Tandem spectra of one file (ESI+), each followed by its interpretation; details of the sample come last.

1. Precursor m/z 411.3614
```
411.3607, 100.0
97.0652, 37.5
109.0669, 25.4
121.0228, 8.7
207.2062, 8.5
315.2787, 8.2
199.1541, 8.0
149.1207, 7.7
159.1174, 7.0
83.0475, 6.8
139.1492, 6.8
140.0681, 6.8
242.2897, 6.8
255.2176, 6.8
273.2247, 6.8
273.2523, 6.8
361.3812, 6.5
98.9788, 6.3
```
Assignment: Ion formula probably C29H47O+. RT 9.5 min.

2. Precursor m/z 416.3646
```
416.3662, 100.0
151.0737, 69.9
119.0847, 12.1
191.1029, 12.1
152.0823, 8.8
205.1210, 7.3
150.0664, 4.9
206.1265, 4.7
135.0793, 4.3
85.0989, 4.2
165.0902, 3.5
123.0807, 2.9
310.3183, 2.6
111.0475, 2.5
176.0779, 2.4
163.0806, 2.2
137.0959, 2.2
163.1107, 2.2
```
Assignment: Fragments with one fitting formula: 119.0847 C9H11+. Candidate ion formulas, none certain: C26H46N3O+ (61% of fragment height). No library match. RT 9.5 min.

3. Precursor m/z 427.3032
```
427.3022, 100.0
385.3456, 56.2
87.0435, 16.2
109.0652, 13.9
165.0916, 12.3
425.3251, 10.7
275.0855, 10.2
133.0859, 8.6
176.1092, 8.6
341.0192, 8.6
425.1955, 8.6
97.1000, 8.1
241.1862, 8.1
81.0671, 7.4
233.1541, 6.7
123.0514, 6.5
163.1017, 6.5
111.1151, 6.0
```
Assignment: Ion formula probably C22H44NaO6+. This scan alone may not settle the call. RT 9.5 min.

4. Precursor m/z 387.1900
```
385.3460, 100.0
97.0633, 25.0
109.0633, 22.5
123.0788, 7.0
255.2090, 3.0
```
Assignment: Ion formula probably C21H27N2O5+. This scan alone may not settle the call. Much of the strong signal is not assigned to this ion. RT 9.5 min.

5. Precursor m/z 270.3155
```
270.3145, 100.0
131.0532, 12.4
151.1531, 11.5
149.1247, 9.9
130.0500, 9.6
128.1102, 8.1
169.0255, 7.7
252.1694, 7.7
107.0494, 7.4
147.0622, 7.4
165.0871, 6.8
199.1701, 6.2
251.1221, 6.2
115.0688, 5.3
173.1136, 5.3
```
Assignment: Ion formula probably C18H40N+. RT 9.5 min.

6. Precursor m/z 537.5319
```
282.2784, 100.0 "C18H36NO+"
537.5323, 39.9 "C34H69N2O2+ (precursor)"
283.2849, 19.1
299.3018, 18.4
281.2975, 14.3
535.3206, 13.6
518.5095, 13.3
240.8730, 12.1
225.0437, 11.4
117.0886, 10.9
244.7999, 9.2
300.3160, 8.2
267.0012, 8.0
269.0440, 8.0
198.9064, 7.7
306.6940, 7.7
368.1111, 7.7
448.9860, 7.5
```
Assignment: Ion formula probably C34H69N2O2+. This scan alone may not settle the call. Estimated probability 0.72. RT 9.5 min.
Candidates for C34H68N2O2 [M+H]+, with the chance of each: N-[2-(hexadecanoylamino)ethyl]hexadecanamide, CCCCCCCCCCCCCCCC(=O)NCCNC(=O)CCCCCCCCCCCCCCC: 0.24; 2-hexyl-N-[2-(2-hexyldecanoylamino)ethyl]decanamide, CCCCCCCCC(CCCCCC)C(=O)NCCNC(=O)C(CCCCCC)CCCCCCCC: 0.03; none of these: 0.73

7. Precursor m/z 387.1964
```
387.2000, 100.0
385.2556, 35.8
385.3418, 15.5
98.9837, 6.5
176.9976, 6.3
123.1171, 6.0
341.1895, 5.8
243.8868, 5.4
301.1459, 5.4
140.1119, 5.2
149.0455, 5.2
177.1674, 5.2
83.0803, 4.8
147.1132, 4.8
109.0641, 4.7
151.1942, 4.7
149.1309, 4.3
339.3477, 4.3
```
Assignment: Mass differences fit CH2O2 to 341.1895. Fragments with one fitting formula: 123.1171 C9H15+. Formula: undetermined. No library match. RT 9.6 min.

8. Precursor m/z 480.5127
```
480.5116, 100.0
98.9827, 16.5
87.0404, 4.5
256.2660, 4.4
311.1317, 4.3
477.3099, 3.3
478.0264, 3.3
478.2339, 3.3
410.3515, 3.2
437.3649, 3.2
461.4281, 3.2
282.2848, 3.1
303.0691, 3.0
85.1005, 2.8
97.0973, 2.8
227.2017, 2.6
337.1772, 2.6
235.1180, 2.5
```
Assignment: Ion formula probably C32H66NO+. This scan alone may not settle the call. RT 9.6 min.

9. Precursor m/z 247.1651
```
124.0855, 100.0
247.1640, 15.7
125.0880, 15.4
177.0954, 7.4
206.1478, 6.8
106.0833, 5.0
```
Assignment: Ion formula probably C12H19N6+. This scan alone may not settle the call. RT 9.7 min.

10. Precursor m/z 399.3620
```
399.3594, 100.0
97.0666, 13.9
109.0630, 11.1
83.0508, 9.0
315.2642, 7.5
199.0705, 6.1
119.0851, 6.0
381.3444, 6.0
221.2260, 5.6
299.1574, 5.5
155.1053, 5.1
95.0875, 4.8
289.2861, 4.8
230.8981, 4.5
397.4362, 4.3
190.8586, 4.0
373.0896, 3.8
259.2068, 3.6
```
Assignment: Composition C28H47O+; not identified further. This scan alone may not settle the call. RT 9.7 min.

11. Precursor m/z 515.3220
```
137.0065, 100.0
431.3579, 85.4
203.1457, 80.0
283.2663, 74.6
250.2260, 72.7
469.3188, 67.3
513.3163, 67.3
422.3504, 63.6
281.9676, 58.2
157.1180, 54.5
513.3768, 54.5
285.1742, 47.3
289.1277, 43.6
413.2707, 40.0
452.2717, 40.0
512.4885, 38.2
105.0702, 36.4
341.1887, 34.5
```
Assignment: Ion formula probably C27H47O9+. This scan alone may not settle the call. RT 9.7 min.

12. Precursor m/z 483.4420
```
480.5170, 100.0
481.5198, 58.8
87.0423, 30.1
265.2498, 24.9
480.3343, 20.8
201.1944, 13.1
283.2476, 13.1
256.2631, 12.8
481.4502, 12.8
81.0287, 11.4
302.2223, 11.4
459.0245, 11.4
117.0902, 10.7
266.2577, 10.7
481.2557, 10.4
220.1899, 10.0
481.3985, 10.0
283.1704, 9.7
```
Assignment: Ion formula probably C30H59O4+. This scan alone may not settle the call. Much of the strong signal is not assigned to this ion. RT 9.7 min.

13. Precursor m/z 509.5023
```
509.5044, 100.0 "C32H65N2O2+ (precursor)"
254.2475, 48.3 "C16H32NO+"
282.2787, 37.5 "C18H36NO+"
253.2634, 13.2 "C16H33N2+"
226.2160, 11.7 "C14H28NO+"
271.2803, 11.7
281.2952, 11.0 "C18H37N2+"
255.2484, 8.6
299.3008, 7.7
507.3000, 5.5
157.1190, 5.0
507.3338, 4.8
283.2827, 4.2
465.3896, 4.0
283.1875, 3.9
506.5301, 3.7
393.2203, 3.3
283.2209, 3.1
```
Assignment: Ion formula probably C32H65N2O2+. This scan alone may not settle the call. Estimated probability 0.76. RT 9.7 min.
Candidates for C32H64N2O2 [M+H]+, with the chance of each: N-[2-(tetradecanoylamino)ethyl]hexadecanamide, CCCCCCCCCCCCCCCC(=O)NCCNC(=O)CCCCCCCCCCCCC: 0.11; N-[4-(tetradecanoylamino)butyl]tetradecanamide, CCCCCCCCCCCCCC(=O)NCCCCNC(=O)CCCCCCCCCCCCC: 0.03; none of these: 0.86

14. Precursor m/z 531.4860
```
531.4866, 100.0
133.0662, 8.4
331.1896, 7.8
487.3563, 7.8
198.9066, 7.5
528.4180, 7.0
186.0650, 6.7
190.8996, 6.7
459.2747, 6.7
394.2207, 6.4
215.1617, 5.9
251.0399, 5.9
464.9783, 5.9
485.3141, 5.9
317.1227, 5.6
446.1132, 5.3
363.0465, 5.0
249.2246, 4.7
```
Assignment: Ion formula probably C32H64N2NaO2+. Another ion of the same compound would help confirm this. RT 9.7 min.

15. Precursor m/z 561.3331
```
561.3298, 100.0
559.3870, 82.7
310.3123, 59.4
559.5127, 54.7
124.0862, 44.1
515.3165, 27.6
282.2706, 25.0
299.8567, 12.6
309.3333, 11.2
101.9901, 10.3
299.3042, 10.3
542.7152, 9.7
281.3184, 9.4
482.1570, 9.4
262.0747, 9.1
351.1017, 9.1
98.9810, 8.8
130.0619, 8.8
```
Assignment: Fragments with one fitting formula: 124.0862 C6H10N3+. Formula: undetermined. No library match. RT 9.8 min.

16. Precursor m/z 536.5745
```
282.2801, 100.0 "C18H36NO+"
536.5776, 82.9 "C36H74NO+ (precursor)"
281.2904, 27.8
299.3035, 25.1
101.0714, 12.3
284.2913, 10.3
497.2745, 7.4
173.1300, 7.2
534.3408, 7.2
511.4083, 7.0
133.0773, 6.8
254.2476, 6.8 "C16H32NO+"
100.0727, 6.6
98.9848, 6.4
208.8949, 6.4
337.2235, 6.4
534.5162, 6.4
171.0762, 6.0
```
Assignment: Ion formula probably C36H74NO+. This scan alone may not settle the call. Estimated probability 0.81. RT 9.8 min.
Candidates for C36H73NO [M+H]+, with the chance of each: N-octadecyloctadecan-1-imine oxide, CCCCCCCCCCCCCCCCCC=[N+]([O-])CCCCCCCCCCCCCCCCCC: 0.09; N-octadecyloctadecanamide, CCCCCCCCCCCCCCCCCCNC(=O)CCCCCCCCCCCCCCCCC: 0.05; 16-methyl-N-(16-methylheptadecyl)heptadecanamide, CC(C)CCCCCCCCCCCCCCCNC(=O)CCCCCCCCCCCCCCC(C)C: 0.03; none of these: 0.83

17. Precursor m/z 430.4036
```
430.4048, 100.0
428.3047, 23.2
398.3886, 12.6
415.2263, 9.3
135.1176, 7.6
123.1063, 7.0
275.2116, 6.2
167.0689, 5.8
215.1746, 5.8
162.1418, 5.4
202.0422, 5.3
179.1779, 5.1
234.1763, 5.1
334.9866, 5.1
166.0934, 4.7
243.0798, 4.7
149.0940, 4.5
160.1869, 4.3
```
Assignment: Ion formula probably C29H52NO+. This scan alone may not settle the call. RT 10.0 min.

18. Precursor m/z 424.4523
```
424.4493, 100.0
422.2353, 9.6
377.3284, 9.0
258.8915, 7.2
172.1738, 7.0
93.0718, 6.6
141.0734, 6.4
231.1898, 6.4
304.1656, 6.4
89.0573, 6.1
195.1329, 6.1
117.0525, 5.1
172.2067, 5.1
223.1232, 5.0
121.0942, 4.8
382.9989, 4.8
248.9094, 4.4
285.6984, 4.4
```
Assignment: Ion formula probably C28H58NO+. This scan alone may not settle the call. RT 10.0 min.

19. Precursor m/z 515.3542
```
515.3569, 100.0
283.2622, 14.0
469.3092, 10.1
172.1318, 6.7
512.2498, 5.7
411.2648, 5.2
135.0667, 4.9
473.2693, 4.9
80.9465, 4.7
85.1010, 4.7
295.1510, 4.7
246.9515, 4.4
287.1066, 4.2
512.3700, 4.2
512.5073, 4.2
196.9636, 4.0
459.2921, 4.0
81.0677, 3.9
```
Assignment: Ion formula probably C28H51O8+. This scan alone may not settle the call. RT 10.1 min.

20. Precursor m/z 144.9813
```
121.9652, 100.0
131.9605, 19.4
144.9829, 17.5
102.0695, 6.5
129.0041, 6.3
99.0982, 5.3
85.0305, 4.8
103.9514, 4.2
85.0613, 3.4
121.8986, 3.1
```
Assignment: Reads as inorganic or metal-containing ion. Estimated probability 0.80. RT 10.1 min.

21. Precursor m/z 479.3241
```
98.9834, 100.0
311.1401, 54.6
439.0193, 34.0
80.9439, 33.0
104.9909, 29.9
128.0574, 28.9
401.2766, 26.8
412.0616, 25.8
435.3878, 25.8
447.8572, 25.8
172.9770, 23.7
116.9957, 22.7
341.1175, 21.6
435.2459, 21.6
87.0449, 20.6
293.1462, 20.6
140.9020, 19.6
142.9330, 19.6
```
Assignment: Mass differences fit C6H6 to 401.2766. Fragments with one fitting formula: 87.0449 C4H7O2+. Formula: undetermined. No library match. RT 10.1 min.

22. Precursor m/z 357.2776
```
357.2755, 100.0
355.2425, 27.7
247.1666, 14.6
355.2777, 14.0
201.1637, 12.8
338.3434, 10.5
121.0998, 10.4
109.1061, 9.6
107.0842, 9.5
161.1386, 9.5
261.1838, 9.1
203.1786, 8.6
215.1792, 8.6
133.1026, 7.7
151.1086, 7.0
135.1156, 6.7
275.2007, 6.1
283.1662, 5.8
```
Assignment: Composition C24H37O2+; not identified further. This scan alone may not settle the call. RT 10.3 min.

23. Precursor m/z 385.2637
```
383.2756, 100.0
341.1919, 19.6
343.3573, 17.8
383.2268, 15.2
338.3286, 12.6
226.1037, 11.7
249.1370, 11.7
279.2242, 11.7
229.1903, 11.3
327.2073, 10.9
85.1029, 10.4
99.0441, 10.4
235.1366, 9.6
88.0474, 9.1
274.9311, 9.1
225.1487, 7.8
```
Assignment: Ion formula probably C27H33N2+. This scan alone may not settle the call. RT 10.3 min.

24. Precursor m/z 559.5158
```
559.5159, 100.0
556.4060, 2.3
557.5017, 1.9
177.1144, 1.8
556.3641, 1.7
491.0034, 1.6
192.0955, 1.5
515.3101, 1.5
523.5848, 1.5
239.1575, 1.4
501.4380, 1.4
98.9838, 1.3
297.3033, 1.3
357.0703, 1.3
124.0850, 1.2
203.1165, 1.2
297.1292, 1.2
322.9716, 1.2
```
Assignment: Ion formula probably C34H68N2NaO2+. Another ion of the same compound would help confirm this. RT 10.5 min.

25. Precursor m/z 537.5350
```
282.2782, 100.0 "C18H36NO+"
537.5363, 54.3 "C34H69N2O2+ (precursor)"
283.2836, 24.4
299.3049, 23.4 "C18H39N2O+"
281.2931, 16.2 "C18H37N2+"
300.3015, 4.8
310.3029, 4.4
```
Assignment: Tentatively N-[2-(hexadecanoylamino)ethyl]hexadecanamide, CCCCCCCCCCCCCCCC(=O)NCCNC(=O)CCCCCCCCCCCCCCC or a related isomer (C34H68N2O2, [M+H]+). Likely class: Fatty Acyls. Estimated probability 0.68. RT 10.5 min.
Candidates for C34H68N2O2 [M+H]+, with the chance of each: N-[2-(hexadecanoylamino)ethyl]hexadecanamide, CCCCCCCCCCCCCCCC(=O)NCCNC(=O)CCCCCCCCCCCCCCC: 0.68; none of these: 0.32

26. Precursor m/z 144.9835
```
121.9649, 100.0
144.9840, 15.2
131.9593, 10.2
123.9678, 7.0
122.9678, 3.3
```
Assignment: Ion formula probably C5H2N2NaS+. This scan alone may not settle the call. Much of the strong signal is not assigned to this ion. RT 10.5 min.

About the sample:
Source: Homo sapiens
Acquired on: maXis
Study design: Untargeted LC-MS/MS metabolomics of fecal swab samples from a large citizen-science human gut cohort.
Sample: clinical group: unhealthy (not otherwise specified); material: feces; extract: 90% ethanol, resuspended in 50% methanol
Title: AmericanGut3K dataset
Repository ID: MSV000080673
